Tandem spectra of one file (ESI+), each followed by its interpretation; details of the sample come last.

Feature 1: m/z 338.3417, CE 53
55.018 <63> C3H3O+
55.055 <55> C4H7+
57.070 <30> C4H9+
67.054 <44> C5H7+
69.070 <48> C5H9+
79.054 <33> C6H7+
81.070 <53> C6H9+
92.002 <84>
95.085 <31> C7H11+
99.044 <100>
105.070 <28> C8H9+
171.138 <33>
320.230 <31>
321.190 <33>
Interpretation: The ion is C22H44NO+. Likely class: Fatty Acyls. This scan alone may not settle the call. The spectrum may be mixed. RT 1.0 min.

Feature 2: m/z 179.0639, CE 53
92.005 <40>
135.014 <24> C7H5NS+•
136.022 <20> C7H6NS+
179.064 <100> C9H11N2S+ precursor
Interpretation: Ion formula probably C9H11N2S+. RT 1.0 min.
Candidates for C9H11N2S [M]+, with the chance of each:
  N,N-dimethyl-1,3-benzothiazol-1-ium-1-amine, CN(C)[s+]1cnc2ccccc21 (0.30)
  CN(C)[n+]1csc2ccccc21 (in silico) (0.03)
  something else (0.67)

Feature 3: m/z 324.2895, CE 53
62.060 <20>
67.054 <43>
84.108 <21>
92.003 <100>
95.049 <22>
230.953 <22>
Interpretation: Ion formula probably C20H38NO2+. Much of the strong signal is not assigned to this ion. The spectrum may be mixed. RT 1.0 min.

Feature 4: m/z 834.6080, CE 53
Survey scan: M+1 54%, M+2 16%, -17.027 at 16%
67.054 <30> C5H7+
79.054 <36> C6H7+
81.070 <32> C6H9+
91.054 <72> C7H7+
93.070 <29> C7H9+
95.086 <23> C7H11+
105.070 <71> C8H9+
119.086 <34> C9H11+
129.070 <27> C10H9+
131.086 <24> C10H11+
145.101 <27> C11H13+
355.263 <77> C24H35O2+
426.321 <72> C24H44NO5+
817.584 <100> C48H81O10+
Interpretation: Likely cholic acid, CC(CCC(=O)O)C1CCC2C3C(O)CC4CC(O)CCC4(C)C3CC(O)C12C or a close isomer (C24H40O5, [2M+NH4]+). Likely class: Steroids and steroid derivatives. This ion alone may not settle the call. RT 1.0 min.

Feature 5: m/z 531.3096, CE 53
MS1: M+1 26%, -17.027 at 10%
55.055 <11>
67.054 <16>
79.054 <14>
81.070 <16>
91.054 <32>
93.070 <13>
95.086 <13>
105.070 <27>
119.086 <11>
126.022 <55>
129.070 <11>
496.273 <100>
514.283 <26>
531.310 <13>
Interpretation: Neutral losses: NH3 to 514.283, H2O + NH3 to 496.273. Formula candidates: C26H47N2O7S+ 0.89. If right, neutral C26H43NO7S, [M+NH4]+. Under C26H47N2O7S+: peaks explained: 514.283 C26H44NO7S+, 496.273 C26H42NO6S+, 129.070 C10H9+, 126.022 C2H8NO3S+, 119.086 C9H11+, 105.070 C8H9+, 95.086 C7H11+, 93.070 C7H9+, 91.054 C7H7+, 81.070 C6H9+, 79.054 C6H7+, 67.054 C5H7+, 55.055 C4H7+. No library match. RT 1.1 min.

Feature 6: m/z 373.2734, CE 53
55.055 <18> C4H7+
64.925 <23>
67.055 <36> C5H7+
79.054 <29> C6H7+
81.070 <27> C6H9+
91.054 <40> C7H7+
92.003 <100>
93.070 <37> C7H9+
95.085 <20> C7H11+
105.070 <38> C8H9+
119.086 <23> C9H11+
193.158 <38> C13H21O+
355.263 <35> C24H35O2+
373.272 <34> C24H37O3+ precursor
Interpretation: The ion is C24H37O3+. May be an in-source fragment. The spectrum may be mixed. RT 1.1 min.

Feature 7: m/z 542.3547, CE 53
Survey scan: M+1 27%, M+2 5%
55.055 <6> C4H7+
58.065 <13> C3H8N+
69.070 <12> C5H9+
70.065 <91> C4H8N+
72.081 <10> C4H10N+
84.081 <19> C5H10N+
98.060 <4> C5H8NO+
126.128 <43> C8H16N+
153.102 <6> C8H13N2O+
171.113 <16> C8H15N2O2+
181.097 <6> C9H13N2O2+
183.149 <48> C10H19N2O+
211.144 <18> C11H19N2O2+
542.356 <100> C26H48N5O7+ precursor
Interpretation: Likely formula C26H47N5O7 ([M+H]+, ion C26H48N5O7+). RT 1.1 min.

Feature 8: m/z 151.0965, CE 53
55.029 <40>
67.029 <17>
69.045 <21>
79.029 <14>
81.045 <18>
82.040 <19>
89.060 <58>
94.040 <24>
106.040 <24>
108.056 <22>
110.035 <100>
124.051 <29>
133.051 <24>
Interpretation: The ion is C6H15O4+. The spectrum may be mixed. RT 1.1 min.

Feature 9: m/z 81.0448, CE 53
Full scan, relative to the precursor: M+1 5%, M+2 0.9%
53.998 <56>
54.034 <100> C3H4N+
81.045 <55> C4H5N2+ precursor
Interpretation: Likely formula C4H4N2 ([M+H]+, ion C4H5N2+). RT 1.1 min.
Candidates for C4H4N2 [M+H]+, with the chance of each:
  Pyrimidine, c1cncnc1 (0.29)
  Pyridazine, c1ccnnc1 (0.07)
  Pyrazine, c1cnccn1 (0.07)
  something else (0.57)

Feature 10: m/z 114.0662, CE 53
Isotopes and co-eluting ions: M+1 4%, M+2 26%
55.055 <2>
60.045 <3> C2H6NO+
72.044 <2> C3H6NO+
72.081 <4>
86.071 <6> C3H8N3+
92.002 <2>
104.082 <3>
114.066 <100> C4H8N3O+ precursor
Interpretation: [M+H]+ of C4H7N3O; a weak lead is Creatinine, CN1CC(=O)NC1=N or something close to it. RT 1.2 min.
Candidates, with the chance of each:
  Creatinine, CN1CC(=O)NC1=N as [M+H]+ (0.33)
  Creatine, CN(CC(=O)O)C(=N)N as [M+H-H2O]+ (0.06)
  something else (0.61)

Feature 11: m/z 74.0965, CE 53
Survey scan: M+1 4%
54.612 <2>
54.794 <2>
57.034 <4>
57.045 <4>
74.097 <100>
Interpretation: The ion is C4H12N+. This scan alone may not settle the call. RT 1.2 min.

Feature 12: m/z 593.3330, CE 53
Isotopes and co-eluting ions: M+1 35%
79.054 <9> C6H7+
81.057 <12>
95.049 <8> C6H7O+
96.081 <8> C6H10N+
106.065 <12> C7H8N+
120.081 <41> C8H10N+
121.089 <26> C8H11N+•
124.076 <26> C7H10NO+
136.076 <13> C8H10NO+
164.071 <9> C9H10NO2+
180.102 <100> C10H14NO2+
303.170 <24> C17H23N2O3+
468.249 <7> C26H34N3O5+
593.334 <45> C33H45N4O6+ precursor
Interpretation: [M+H]+ of C33H44N4O6; best candidate, uncertain: Urobilinogen, CCC1=C(C)C(Cc2[nH]c(Cc3[nH]c(CC4NC(=O)C(C)=C4CC)c(C)c3CCC(=O)O)c(CCC(=O)O)c2C)NC1=O. Likely class: Tetrapyrroles and derivatives. RT 1.3 min.
Candidates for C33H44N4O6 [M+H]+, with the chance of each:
  Urobilinogen, CCC1=C(C)C(Cc2[nH]c(Cc3[nH]c(CC4NC(=O)C(C)=C4CC)c(C)c3CCC(=O)O)c(CCC(=O)O)c2C)NC1=O (0.52)
  CCC1=C(C)C(Cc2[nH]c(Cc3[nH]c(CC4NC(=O)C(CC)=C4C)c(C)c3CCC(=O)O)c(CCC(=O)O)c2C)NC1=O (0.07)
  something else (0.41)

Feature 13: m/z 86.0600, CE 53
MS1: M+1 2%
53.356 <2>
57.849 <3>
58.065 <23> C3H8N+
58.526 <3>
70.682 <3>
86.060 <100> C4H8NO+ precursor
Interpretation: The ion is C4H8NO+. This scan alone may not settle the call. RT 1.3 min.

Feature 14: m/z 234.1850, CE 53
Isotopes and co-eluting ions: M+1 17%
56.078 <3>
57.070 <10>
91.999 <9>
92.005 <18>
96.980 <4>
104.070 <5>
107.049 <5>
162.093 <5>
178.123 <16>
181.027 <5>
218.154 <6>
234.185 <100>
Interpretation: Ion formula probably C15H24NO+. This scan alone may not settle the call. RT 1.3 min.

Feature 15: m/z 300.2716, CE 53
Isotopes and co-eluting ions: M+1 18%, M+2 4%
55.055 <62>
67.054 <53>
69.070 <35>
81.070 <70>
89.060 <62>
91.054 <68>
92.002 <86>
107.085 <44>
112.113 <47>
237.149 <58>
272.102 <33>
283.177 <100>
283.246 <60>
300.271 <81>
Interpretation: Ion formula probably C18H38NS+. This scan alone may not settle the call. RT 1.3 min.

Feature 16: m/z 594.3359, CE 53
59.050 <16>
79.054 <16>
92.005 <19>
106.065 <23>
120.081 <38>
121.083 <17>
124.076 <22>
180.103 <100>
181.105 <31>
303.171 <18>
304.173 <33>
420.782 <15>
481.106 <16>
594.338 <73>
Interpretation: Likely formula C33H44N4O6 ([M+H]+, ion C33H45N4O6+). What was isolated is the M+1 isotope of that ion. RT 1.3 min.

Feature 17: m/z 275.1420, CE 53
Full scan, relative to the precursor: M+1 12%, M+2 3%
55.055 <7> C4H7+
58.066 <46> C3H8N+
58.995 <25> C2H3S+
65.039 <21> C5H5+
68.050 <5> C4H6N+
82.065 <13> C5H8N+
83.073 <5>
86.097 <24> C5H12N+
99.026 <100> C5H7S+
116.053 <18> C5H10NS+
172.079 <8> C8H14NOS+
229.137 <3>
275.143 <83> C12H23N2O3S+ precursor
Interpretation: Likely formula C12H22N2O3S ([M+H]+, ion C12H23N2O3S+). Likely class: Carboxylic acids and derivatives. RT 1.3 min.
Candidates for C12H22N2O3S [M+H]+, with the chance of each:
  CCC(C)C(NC(=O)C1CSC(C)(C)N1)C(=O)O (in silico) (0.12)
  CC(C)CC(NC(=O)C1CSC(C)(C)N1)C(=O)O (in silico) (0.06)
  something else (0.82)

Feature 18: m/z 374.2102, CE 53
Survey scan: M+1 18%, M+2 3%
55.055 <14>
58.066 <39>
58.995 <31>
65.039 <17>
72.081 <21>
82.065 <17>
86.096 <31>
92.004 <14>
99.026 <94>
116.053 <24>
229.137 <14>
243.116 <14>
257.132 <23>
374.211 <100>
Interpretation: Small ions: 86.096 C5H12N+, 82.065 C5H8N+, 72.081 C4H10N+, 65.039 C5H5+, 58.066 C3H8N+, 55.055 C4H7+. Possible markers: 86.096 (leucine or isoleucine immonium). Formula candidates: C17H32N3O4S+ 0.31. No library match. RT 1.3 min.

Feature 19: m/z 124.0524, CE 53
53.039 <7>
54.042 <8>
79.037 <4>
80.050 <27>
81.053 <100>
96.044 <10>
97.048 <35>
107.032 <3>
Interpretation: Small ions: 96.044 C5H6NO+, 80.050 C5H6N+, 53.039 C4H5+. No confident formula. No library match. The spectrum may be mixed. RT 1.3 min.

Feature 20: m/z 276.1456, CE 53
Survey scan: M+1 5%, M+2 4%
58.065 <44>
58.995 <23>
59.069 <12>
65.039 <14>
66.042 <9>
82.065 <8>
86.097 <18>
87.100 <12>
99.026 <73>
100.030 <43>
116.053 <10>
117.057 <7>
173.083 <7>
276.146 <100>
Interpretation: Likely formula C12H22N2O3S ([M+H]+, ion C12H23N2O3S+). Likely class: Carboxylic acids and derivatives. What was isolated is the M+1 isotope of that ion. RT 1.3 min.

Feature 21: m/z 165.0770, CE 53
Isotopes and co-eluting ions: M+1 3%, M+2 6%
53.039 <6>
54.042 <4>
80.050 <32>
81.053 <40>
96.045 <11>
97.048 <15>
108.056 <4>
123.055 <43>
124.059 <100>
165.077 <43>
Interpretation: The ion is C7H9N4O+. This scan alone may not settle the call. Much of the strong signal is not assigned to this ion. RT 1.4 min.

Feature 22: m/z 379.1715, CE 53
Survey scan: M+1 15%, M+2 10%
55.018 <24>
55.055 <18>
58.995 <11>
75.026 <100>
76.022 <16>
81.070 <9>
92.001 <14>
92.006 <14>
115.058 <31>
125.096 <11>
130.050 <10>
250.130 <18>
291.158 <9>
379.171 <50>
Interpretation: Neutral losses: C5H7NO3 to 250.130. Small ions: 130.050 C5H8NO3+, 125.096 C8H13O+, 81.070 C6H9+, 55.055 C4H7+. No confident formula. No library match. RT 1.4 min.

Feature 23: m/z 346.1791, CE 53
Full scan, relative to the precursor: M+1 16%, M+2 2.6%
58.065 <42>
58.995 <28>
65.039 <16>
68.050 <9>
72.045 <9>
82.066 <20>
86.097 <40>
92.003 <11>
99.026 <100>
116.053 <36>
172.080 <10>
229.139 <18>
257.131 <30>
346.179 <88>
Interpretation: Formula candidates: C15H28N3O4S+ 0.69. If right, neutral C15H27N3O4S, [M+H]+. Under C15H28N3O4S+: fragments: 257.131 C12H21N2O2S+, 172.080 C8H14NOS+, 116.053 C5H10NS+, 99.026 C5H7S+, 86.097 C5H12N+, 82.066 C5H8N+, 72.045 C3H6NO+, 68.050 C4H6N+, 65.039 C5H5+, 58.995 C2H3S+, 58.065 C3H8N+. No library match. RT 1.4 min.

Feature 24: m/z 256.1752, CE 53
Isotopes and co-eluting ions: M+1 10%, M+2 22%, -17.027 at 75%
65.039 <4> C5H5+
79.055 <4>
89.060 <57> C4H9O2+ (*CCOCCO)
91.054 <9> C7H7+
92.004 <10>
93.070 <8> C7H9+
95.049 <5> C6H7O+
107.085 <5> C8H11+
121.101 <9> C9H13+
133.086 <33> C6H13O3+ (*CCOCCOCCO)
135.080 <4>
238.107 <4>
238.143 <4>
239.149 <100> C10H23O6+
Interpretation: Likely pentaethylene glycol, OCCOCCOCCOCCOCCO (C10H22O6, [M+NH4]+). Likely class: Organooxygen compounds. RT 1.5 min.
Candidates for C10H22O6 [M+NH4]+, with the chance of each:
  pentaethylene glycol, OCCOCCOCCOCCOCCO (0.87)
  something else (0.13)

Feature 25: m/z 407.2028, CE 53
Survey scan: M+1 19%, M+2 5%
55.055 <8> C4H7+
56.050 <11> C3H6N+
61.011 <13> C2H5S+
67.054 <23> C5H7+
79.054 <14> C6H7+
81.070 <12> C6H9+
84.081 <100> C5H10N+
91.054 <12> C7H7+
92.003 <7>
95.086 <22> C7H11+
123.081 <31> C8H11O+
129.103 <11> C6H13N2O+
389.268 <8>
407.204 <65> C18H35N2O4S2+ precursor
Interpretation: Likely formula C18H34N2O4S2 ([M+H]+, ion C18H35N2O4S2+). RT 1.5 min.

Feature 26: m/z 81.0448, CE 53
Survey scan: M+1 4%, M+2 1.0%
53.998 <54>
54.034 <100> C3H4N+
61.228 <3>
63.430 <3>
63.716 <4>
64.512 <3>
81.045 <70> C4H5N2+ precursor
Interpretation: Likely formula C4H4N2 ([M+H]+, ion C4H5N2+). RT 1.5 min.
Candidates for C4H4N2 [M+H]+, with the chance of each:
  Pyrimidine, c1cncnc1 (0.29)
  Pyridazine, c1ccnnc1 (0.07)
  Pyrazine, c1cnccn1 (0.07)
  something else (0.57)

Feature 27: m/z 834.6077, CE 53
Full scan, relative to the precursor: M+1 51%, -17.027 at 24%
67.054 <39> C5H7+
79.054 <45> C6H7+
81.070 <38> C6H9+
91.054 <86> C7H7+
93.070 <34> C7H9+
95.086 <27> C7H11+
105.070 <87> C8H9+
119.086 <44> C9H11+
129.070 <29> C10H9+
131.086 <28> C10H11+
145.101 <34> C11H13+
355.263 <88> C24H35O2+
426.322 <68> C24H44NO5+
817.583 <100> C48H81O10+
Interpretation: Likely cholic acid, CC(CCC(=O)O)C1CCC2C3C(O)CC4CC(O)CCC4(C)C3CC(O)C12C or a close isomer (C24H40O5, [2M+NH4]+). Likely class: Steroids and steroid derivatives. This ion alone may not settle the call. RT 1.5 min.

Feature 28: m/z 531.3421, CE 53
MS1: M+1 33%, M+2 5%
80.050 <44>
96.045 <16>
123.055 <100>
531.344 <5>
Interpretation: Small ions: 123.055 C6H7N2O+, 96.045 C5H6NO+, 80.050 C5H6N+. Formula candidates: C30H47N2O6+ 0.44. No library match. RT 1.5 min.

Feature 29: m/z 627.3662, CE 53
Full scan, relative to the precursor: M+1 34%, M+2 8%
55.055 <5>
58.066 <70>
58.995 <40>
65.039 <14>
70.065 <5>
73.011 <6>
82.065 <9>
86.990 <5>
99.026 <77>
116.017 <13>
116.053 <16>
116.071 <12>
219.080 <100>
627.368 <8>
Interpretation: Small ions: 116.071 C5H10NO2+, 82.065 C5H8N+, 65.039 C5H5+, 58.066 C3H8N+, 55.055 C4H7+. No confident formula. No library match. RT 1.5 min.

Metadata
Sample origin: Mus musculus
MS platform: Thermo Q Exactive Orbitrap
Material: duodenum intestinal content
Dose: 3 µg per mouse
Treatment: intracerebroventricular leptin
Time: 4 h after injection
Sample: treatment group: Leptin; sample source: Intestinal content
Data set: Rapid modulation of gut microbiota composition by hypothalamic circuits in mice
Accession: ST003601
